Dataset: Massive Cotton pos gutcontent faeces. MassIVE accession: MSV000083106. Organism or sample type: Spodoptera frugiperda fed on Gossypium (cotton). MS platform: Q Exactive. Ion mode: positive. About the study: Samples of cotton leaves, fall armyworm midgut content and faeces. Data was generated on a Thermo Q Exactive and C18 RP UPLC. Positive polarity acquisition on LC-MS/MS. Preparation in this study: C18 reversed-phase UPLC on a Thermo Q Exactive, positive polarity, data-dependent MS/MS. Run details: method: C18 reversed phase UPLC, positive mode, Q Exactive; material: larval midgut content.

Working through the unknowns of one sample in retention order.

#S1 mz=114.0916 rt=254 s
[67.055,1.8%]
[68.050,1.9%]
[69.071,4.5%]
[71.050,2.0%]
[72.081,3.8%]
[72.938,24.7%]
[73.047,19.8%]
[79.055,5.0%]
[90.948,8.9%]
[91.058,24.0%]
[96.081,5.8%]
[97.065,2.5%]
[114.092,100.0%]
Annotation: Ion C6H12NO+, likely [M+H]+ of C6H11NO; structure open.

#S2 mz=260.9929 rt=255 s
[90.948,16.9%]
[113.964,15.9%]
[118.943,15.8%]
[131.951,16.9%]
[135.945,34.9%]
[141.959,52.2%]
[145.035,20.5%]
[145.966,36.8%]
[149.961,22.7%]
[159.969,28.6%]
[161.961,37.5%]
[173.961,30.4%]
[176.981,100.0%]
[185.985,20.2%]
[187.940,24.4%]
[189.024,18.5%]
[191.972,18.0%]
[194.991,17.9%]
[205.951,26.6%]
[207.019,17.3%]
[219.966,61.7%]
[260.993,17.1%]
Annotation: Likely inorganic or metal-containing ion. Estimated probability 0.80.

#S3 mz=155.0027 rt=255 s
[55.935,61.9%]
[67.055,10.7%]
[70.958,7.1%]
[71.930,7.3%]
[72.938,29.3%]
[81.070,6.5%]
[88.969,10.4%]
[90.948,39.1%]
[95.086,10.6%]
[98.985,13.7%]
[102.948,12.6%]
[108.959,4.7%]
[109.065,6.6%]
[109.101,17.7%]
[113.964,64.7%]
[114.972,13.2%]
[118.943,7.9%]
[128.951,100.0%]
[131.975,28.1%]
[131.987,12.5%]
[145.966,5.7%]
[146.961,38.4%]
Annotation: Likely inorganic or metal-containing ion. Estimated probability 0.80.

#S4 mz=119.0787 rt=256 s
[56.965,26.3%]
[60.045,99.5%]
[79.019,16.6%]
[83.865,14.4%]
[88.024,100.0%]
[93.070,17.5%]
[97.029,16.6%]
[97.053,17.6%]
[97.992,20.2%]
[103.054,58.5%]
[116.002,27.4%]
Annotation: Possibly a dimer of the ion at 60.045. No formula scored well. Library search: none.

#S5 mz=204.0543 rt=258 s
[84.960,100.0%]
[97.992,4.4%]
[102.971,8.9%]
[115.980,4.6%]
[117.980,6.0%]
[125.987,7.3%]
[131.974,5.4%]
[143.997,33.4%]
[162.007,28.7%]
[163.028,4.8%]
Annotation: Likely calcium adduct ion: CaC7H13N2ONa+. Estimated probability 0.70.

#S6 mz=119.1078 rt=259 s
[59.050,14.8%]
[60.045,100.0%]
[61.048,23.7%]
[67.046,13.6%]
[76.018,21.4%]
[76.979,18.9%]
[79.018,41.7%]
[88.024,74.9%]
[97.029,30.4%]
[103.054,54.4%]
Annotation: Small ions: 60.045 C2H6NO+, 59.050 C3H7O+. No formula scored well. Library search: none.

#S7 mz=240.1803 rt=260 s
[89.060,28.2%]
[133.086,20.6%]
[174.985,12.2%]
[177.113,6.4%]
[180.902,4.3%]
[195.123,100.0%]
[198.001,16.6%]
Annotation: [M+NH4]+ of C10H22O5; a weak lead is 3,6,9,12-Tetraoxatetradecan-1-ol, CCOCCOCCOCCOCCO or something close to it. Likely class: Organooxygen compounds. Estimated probability 0.51.
Possible structures for C10H22O5 [M+NH4]+ (probability): 3,6,9,12-Tetraoxatetradecan-1-ol, CCOCCOCCOCCOCCO, p=0.41; none of these, p=0.59
Peaks: 89.060: C4H9O2+; 177.113: C8H17O4+; 195.123: C8H19O5+

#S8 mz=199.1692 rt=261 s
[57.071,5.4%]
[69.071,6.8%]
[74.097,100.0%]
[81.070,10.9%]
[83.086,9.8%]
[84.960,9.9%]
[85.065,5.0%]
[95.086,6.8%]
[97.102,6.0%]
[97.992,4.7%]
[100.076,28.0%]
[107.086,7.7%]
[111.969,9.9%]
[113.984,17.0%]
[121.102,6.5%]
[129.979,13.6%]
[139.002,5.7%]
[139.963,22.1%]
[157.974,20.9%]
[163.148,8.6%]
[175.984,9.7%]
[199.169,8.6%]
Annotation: Ion C12H23O2+, likely [M+H]+ of C12H22O2; structure open. Much of the strong signal is not assigned to this ion.

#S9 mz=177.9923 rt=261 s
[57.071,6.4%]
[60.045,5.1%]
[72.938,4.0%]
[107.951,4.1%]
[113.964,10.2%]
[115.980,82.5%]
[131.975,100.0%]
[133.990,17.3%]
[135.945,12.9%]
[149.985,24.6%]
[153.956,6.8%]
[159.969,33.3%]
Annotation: Likely inorganic or metal-containing ion. Estimated probability 0.80.

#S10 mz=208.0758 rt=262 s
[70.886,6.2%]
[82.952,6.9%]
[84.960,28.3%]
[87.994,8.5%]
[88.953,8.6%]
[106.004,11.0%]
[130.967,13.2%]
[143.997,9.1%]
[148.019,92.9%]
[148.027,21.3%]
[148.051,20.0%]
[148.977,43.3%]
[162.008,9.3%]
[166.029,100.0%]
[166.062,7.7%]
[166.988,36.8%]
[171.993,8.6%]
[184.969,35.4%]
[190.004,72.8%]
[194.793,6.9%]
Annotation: Likely iron adduct ion: FeC7H20O3+. Estimated probability 0.62.

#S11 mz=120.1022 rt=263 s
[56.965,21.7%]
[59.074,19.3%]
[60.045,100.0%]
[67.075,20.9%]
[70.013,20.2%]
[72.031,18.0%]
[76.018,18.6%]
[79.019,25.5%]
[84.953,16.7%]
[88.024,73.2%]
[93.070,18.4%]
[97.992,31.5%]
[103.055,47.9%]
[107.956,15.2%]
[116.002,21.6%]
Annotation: Small ions: 60.045 C2H6NO+. No formula scored well. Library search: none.

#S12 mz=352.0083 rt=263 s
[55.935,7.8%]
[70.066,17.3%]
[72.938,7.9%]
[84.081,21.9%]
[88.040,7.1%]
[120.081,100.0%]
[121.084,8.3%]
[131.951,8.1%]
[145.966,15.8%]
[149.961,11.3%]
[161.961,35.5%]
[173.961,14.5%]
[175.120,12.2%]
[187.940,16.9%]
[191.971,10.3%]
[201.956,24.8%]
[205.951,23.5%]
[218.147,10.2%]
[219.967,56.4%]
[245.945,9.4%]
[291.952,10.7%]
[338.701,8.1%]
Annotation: Precursor loses C5H8O4 to 219.967, C6H10O4 to 205.951. Small ions: 120.081 C8H10N+, 88.040 C3H6NO2+, 84.081 C5H10N+, 70.066 C4H8N+. Commonly read as 120.081 (phenylalanine immonium), 84.081 (lysine or pipecolate immonium), 70.066 (proline immonium), though other structures fit. Formula candidates: C9H10N3O10S+ (74% of fragment height). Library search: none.

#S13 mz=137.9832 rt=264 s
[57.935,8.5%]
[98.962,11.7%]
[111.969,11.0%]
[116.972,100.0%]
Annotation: Likely inorganic or metal-containing ion. Estimated probability 0.80.

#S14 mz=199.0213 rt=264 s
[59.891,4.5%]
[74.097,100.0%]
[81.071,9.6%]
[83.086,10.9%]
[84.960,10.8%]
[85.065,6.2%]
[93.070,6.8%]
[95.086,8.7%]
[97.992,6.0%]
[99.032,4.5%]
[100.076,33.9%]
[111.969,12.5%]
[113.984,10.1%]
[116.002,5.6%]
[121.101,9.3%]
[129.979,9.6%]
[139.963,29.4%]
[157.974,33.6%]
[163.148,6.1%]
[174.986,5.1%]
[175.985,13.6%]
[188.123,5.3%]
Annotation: Tentative composition C6H8NaO6+. Much of the strong signal is not assigned to this ion.

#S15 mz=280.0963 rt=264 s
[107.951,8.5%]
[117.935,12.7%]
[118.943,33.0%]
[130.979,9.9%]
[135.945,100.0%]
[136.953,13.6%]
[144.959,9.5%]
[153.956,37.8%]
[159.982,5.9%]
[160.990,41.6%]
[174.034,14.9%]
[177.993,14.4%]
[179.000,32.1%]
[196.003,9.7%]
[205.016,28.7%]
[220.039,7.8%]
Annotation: Likely iron adduct ion: FeC10H24O5+. Estimated probability 0.96.

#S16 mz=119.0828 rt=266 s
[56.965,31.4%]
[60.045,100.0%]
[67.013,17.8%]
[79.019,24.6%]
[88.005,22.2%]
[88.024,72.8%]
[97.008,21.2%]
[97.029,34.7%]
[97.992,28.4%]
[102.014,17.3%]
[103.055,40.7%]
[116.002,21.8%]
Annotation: Possibly a dimer of the ion at 60.045. Small ions: 60.045 C2H6NO+. No formula scored well. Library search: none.

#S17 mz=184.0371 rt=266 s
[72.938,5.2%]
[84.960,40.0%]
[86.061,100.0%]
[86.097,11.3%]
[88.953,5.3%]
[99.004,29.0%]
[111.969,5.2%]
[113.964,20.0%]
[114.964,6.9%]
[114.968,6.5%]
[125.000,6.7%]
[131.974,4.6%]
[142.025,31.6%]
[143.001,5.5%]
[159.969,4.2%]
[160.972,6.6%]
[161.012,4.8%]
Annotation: Ion C4H11NO5P+, likely [M+H]+ of C4H10NO5P; structure open.

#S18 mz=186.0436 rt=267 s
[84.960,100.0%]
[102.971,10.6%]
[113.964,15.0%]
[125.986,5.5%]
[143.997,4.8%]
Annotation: Likely inorganic or metal-containing ion. Estimated probability 0.80.

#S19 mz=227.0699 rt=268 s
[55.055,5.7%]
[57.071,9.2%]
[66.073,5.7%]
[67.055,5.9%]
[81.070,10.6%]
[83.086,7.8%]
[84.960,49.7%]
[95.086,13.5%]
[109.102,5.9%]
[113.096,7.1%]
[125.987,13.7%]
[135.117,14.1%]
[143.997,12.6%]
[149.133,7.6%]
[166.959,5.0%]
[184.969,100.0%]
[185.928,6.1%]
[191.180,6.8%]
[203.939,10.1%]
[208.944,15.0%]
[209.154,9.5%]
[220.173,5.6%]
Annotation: Small ions: 113.096 C7H13O+, 83.086 C6H11+, 81.070 C6H9+, 67.055 C5H7+, 57.071 C4H9+, 55.055 C4H7+. No formula scored well. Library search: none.

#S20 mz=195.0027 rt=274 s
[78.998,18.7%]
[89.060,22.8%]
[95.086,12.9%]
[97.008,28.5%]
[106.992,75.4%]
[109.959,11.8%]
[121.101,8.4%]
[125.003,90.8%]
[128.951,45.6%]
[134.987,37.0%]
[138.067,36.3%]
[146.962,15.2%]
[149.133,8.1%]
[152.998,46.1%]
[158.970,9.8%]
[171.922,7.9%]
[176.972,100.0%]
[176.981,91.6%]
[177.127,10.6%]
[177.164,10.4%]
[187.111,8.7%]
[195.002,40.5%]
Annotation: No formula scored well. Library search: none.

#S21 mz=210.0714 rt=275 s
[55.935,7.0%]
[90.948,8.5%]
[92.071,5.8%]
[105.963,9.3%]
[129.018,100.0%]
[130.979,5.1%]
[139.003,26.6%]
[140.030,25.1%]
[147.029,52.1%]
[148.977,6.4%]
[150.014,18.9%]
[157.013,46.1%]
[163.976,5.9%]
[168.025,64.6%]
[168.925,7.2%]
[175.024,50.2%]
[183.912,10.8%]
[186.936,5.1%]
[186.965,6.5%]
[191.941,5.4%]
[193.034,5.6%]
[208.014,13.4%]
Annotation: Precursor loses C3H6 to 168.025. No formula scored well. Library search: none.

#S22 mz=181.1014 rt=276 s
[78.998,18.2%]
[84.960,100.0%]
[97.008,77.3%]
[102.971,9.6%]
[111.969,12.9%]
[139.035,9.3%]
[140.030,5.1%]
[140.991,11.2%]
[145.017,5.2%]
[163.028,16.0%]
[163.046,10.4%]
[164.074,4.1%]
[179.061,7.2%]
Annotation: Likely calcium adduct ion: CaC8H17N2+. Estimated probability 0.68.
